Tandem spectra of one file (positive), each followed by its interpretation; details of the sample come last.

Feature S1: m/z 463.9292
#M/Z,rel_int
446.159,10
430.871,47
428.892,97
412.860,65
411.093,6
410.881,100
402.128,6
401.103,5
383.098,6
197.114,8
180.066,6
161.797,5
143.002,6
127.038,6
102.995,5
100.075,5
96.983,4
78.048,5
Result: Likely inorganic or metal-containing ion. Estimated probability 0.80. Observed at 73 s.

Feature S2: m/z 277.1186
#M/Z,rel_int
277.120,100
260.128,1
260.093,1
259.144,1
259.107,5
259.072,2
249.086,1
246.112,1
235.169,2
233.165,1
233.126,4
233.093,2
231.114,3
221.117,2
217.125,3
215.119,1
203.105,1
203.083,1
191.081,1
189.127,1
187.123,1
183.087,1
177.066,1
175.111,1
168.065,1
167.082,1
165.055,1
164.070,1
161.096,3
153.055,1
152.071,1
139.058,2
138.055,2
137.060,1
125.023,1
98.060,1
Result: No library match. No formula scored well. Precursor loses NH3 to 260.093, H2O to 259.107, CH2O2 to 231.114. Low-mass fragments fit 167.082 C8H11N2O2+, 153.055 C8H9O3+, 152.071 C8H10NO2+, 138.055 C7H8NO2+, 137.060 C8H9O2+, 98.060 C5H8NO+. Observed at 86 s.

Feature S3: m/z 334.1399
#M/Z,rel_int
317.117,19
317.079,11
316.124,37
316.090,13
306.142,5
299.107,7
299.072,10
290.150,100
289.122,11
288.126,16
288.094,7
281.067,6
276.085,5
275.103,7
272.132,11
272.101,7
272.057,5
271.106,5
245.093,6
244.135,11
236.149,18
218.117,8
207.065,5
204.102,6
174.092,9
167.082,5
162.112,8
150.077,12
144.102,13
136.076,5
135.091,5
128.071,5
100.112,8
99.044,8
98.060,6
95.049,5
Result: Likely formula C16H19N3O5 ([M+H]+, ion C16H20N3O5+). Observed at 68 s.

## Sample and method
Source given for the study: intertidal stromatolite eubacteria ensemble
Mass spectrometer: Q Exactive
Sample metadata: extract: methanol (100%); setting: stromatolite barrage pool; method: C18 reverse phase, positive ESI, Q Exactive; site: S1; material: pool water (dissolved organic matter)
Project: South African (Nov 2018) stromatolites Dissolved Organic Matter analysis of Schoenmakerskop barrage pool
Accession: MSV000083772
